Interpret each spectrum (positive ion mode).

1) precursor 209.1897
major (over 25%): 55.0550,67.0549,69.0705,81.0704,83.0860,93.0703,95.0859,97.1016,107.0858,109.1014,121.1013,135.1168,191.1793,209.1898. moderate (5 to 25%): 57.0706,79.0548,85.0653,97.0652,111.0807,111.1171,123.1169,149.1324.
C14H25O+; most likely C14H26O2 as [M+H-H2O]+. No structure assigned. (p = 0.89). RT 7.1 min.
Annotated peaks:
- 209.1898 C14H25O+ (precursor)
- 191.1793 C14H23+
- 149.1324 C11H17+
- 135.1168 C10H15+
- 123.1169 C9H15+
- 121.1013 C9H13+
- 111.1171 C8H15+
- 111.0807 C7H11O+
- 109.1014 C8H13+
- 107.0858 C8H11+
- 97.1016 C7H13+
- 97.0652 C6H9O+
- 95.0859 C7H11+
- 93.0703 C7H9+
- 85.0653 C5H9O+
- 83.0860 C6H11+
- 81.0704 C6H9+
- 79.0548 C6H7+
- 69.0705 C5H9+
- 67.0549 C5H7+
- 57.0706 C4H9+
- 55.0550 C4H7+

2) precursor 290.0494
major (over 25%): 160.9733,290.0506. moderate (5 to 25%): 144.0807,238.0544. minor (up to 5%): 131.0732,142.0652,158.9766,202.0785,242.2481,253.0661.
Low-mass fragments fit 144.0807 C10H10N+, 142.0652 C10H8N+. RT 5.2 min.

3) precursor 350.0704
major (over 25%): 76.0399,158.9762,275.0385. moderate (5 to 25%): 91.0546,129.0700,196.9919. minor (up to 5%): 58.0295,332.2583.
[M+H]+ of C18H17Cl2NO2; a weak lead is COC(=O)NC1CCC(c2ccc(Cl)c(Cl)c2)c2ccccc21 or something close to it. (p = 0.50). RT 5.3 min.
Annotated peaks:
- 275.0385 C16H13Cl2+
- 196.9919 C10H7Cl2+
- 158.9762 C7H5Cl2+
- 129.0700 C10H9+
- 91.0546 C7H7+
- 76.0399 C2H6NO2+
Ranked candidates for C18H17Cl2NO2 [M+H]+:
- 0.15 COC(=O)NC1CCC(c2ccc(Cl)c(Cl)c2)c2ccccc21
- 0.07 CN(C(=O)O)C1CCC(c2ccc(Cl)c(Cl)c2)c2ccccc21 (in silico)
- 0.78 not listed

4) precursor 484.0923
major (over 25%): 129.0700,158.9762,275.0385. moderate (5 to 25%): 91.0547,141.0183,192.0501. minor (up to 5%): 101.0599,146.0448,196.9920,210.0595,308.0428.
Low-mass fragments fit 141.0183 C6H5O4+, 129.0700 C10H9+, 91.0547 C7H7+. RT 5.0 min.

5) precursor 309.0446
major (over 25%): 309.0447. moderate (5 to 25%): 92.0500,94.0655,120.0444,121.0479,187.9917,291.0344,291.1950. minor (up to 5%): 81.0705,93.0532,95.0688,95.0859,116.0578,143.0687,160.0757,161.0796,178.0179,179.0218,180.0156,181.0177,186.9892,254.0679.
Mass differences fit H2O to 291.0344. Low-mass fragments fit 95.0859 C7H11+, 94.0655 C6H8N+, 92.0500 C6H6N+, 81.0705 C6H9+. RT 5.2 min.

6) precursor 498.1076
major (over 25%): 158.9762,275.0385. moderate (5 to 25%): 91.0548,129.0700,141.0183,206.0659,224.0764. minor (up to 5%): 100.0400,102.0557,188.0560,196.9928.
Ion formula probably C23H26Cl2NO7+. (p = 0.59). RT 5.3 min.
Annotated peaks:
- 275.0385 C16H13Cl2+
- 224.0764 C7H14NO7+
- 206.0659 C7H12NO6+
- 158.9762 C7H5Cl2+
- 141.0183 C6H5O4+
- 129.0700 C10H9+
- 91.0548 C7H7+
Ranked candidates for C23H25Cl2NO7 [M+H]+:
- 0.09 CN(OC1OC(C(=O)O)C(O)C(O)C1O)C1CCC(c2ccc(Cl)c(Cl)c2)c2ccccc21
- 0.07 CON(C1CCC(c2ccc(Cl)c(Cl)c2)c2ccccc21)C1OC(C(=O)O)C(O)C(O)C1O (in silico)
- 0.84 not listed

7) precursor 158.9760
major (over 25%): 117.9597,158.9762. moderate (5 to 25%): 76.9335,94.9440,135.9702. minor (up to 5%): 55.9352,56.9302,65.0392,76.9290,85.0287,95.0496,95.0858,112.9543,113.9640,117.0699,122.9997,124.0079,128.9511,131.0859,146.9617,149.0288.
Likely inorganic or metal-containing ion. (p = 0.65). RT 5.2 min.

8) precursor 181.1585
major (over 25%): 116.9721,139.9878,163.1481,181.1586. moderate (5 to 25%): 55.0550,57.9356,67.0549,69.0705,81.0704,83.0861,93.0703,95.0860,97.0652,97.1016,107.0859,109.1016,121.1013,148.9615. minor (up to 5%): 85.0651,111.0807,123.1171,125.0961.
The ion is C12H21O+. (p = 1.00). RT 6.3 min.
Annotated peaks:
- 181.1586 C12H21O+ (precursor)
- 163.1481 C12H19+
- 125.0961 C8H13O+
- 121.1013 C9H13+
- 111.0807 C7H11O+
- 109.1016 C8H13+
- 107.0859 C8H11+
- 97.1016 C7H13+
- 97.0652 C6H9O+
- 95.0860 C7H11+
- 93.0703 C7H9+
- 85.0651 C5H9O+
- 83.0861 C6H11+
- 81.0704 C6H9+
- 69.0705 C5H9+
- 67.0549 C5H7+
- 55.0550 C4H7+

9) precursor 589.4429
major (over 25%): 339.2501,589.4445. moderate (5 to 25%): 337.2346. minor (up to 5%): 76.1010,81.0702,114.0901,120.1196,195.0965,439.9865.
The ion is C34H62NaO6+. A better scan would help confirm this. RT 8.5 min.

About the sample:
Source: Homo sapiens
Instrument: Q Exactive
Extract: methanol-water (4:1)
Method: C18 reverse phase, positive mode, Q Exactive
Material: blood plasma
Clinical group: Alzheimer's disease or chronic illness
Title: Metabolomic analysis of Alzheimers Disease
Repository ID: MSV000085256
